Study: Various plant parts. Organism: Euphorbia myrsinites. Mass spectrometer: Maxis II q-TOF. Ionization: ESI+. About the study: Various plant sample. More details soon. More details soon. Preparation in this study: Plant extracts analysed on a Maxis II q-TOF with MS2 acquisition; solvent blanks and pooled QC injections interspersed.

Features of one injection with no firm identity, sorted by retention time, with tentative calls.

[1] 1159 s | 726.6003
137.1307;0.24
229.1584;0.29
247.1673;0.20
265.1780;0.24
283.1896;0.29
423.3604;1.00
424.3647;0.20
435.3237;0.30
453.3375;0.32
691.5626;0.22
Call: Ion formula probably C46H80NO5+.
Peak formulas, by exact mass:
691.5626 C46H75O4+
423.3604 C30H47O+
283.1896 C16H27O4+
265.1780 C16H25O3+
247.1673 C16H23O2+
229.1584 C16H21O+
Structure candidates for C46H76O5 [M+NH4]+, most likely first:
C=C(C)C12CC(OC(=O)CCCCCCCCCCCCCCC)C3(CCC4(C)C(CCC5C6(C)CCC(O)C(C)(C)C6CCC54C)C13)C(=O)O2: 13%
C=C(C)C1C2OC(=O)C3(CCC4(C)C(CCC5C6(C)CCC(O)C(C)(C)C6CCC54C)C13)C2OC(=O)CCCCCCCCCCCCCCC: 4%
not listed: 83%

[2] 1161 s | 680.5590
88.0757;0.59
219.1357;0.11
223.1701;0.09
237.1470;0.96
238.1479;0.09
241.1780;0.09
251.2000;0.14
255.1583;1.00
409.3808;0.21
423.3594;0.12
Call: Fragments with one fitting formula: 88.0757 C4H10NO+.

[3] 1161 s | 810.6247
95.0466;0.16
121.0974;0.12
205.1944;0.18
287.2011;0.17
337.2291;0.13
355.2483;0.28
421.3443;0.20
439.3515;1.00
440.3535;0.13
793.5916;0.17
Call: Unknown.

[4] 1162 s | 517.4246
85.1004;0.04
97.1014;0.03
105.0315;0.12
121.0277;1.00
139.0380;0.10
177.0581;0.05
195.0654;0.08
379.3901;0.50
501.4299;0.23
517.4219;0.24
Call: Ion formula probably C33H57O4+.
Peak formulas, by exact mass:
517.4219 C33H57O4+ (precursor)
379.3901 C26H51O+
195.0654 C10H11O4+
139.0380 C7H7O3+
121.0277 C7H5O2+

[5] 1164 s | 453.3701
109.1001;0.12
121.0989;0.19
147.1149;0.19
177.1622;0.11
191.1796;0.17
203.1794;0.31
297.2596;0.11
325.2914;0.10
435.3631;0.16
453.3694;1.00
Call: Ion formula C31H49O2+; adduct and structure open.

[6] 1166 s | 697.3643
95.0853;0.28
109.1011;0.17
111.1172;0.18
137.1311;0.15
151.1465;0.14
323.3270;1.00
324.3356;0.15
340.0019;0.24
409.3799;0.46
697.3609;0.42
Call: Fragments with one fitting formula: 137.1311 C10H17+, 111.1172 C8H15+, 109.1011 C8H13+, 95.0853 C7H11+.

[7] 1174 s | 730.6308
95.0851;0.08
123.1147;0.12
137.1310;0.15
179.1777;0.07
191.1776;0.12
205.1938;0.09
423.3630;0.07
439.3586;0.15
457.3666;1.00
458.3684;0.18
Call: Ion C46H84NO5+, likely [M+NH4]+ of C46H80O5; structure open.
Peak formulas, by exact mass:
457.3666 C30H49O3+
205.1938 C15H25+
191.1776 C14H23+
179.1777 C13H23+
137.1310 C10H17+
95.0851 C7H11+

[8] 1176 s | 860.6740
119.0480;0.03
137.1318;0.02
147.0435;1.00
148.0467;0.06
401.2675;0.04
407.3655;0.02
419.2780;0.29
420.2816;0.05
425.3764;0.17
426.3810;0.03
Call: Ion formula probably C55H90NO6+. Likely class: Prenol lipids.
Peak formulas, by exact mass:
425.3764 C30H49O+
419.2780 C25H39O5+
147.0435 C9H7O2+

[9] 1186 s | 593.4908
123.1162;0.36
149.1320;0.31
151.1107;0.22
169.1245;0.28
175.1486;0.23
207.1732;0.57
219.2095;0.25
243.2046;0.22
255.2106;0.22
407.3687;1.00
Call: Ion formula probably C40H65O3+.

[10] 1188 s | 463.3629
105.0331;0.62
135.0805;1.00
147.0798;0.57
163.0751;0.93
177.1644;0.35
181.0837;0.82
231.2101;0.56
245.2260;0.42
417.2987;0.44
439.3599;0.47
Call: Tentative formulas, best first: C26H47N4O3+ 0.17. Fragments with one fitting formula: 135.0805 C9H11O+.

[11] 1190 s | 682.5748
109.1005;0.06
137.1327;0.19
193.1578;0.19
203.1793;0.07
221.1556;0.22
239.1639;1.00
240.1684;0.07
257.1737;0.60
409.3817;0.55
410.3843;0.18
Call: Fragments with one fitting formula: 137.1327 C10H17+, 109.1005 C8H13+.

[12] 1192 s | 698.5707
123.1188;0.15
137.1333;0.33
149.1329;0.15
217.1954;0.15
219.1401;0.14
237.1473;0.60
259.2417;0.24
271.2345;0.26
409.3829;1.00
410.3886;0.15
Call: No annotation.

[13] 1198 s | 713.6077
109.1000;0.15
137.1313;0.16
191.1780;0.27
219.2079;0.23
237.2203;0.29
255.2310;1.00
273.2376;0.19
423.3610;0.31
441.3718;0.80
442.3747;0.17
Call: Ion formula probably C46H81O5+.
Peak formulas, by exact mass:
441.3718 C30H49O2+
423.3610 C30H47O+
255.2310 C16H31O2+
237.2203 C16H29O+
191.1780 C14H23+
137.1313 C10H17+
109.1000 C8H13+

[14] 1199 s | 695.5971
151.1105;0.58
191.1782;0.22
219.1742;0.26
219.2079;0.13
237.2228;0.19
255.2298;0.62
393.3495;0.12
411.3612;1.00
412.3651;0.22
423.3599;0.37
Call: Ion formula probably C46H79O4+.
Peak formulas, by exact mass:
423.3599 C30H47O+
411.3612 C29H47O+
393.3495 C29H45+
255.2298 C16H31O2+
219.1742 C15H23O+
191.1782 C14H23+
151.1105 C10H15O+

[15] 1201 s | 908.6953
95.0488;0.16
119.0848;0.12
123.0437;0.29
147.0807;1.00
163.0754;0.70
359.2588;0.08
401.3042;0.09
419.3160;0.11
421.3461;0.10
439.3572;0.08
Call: Fragments with one fitting formula: 123.0437 C7H7O2+, 119.0848 C9H11+.
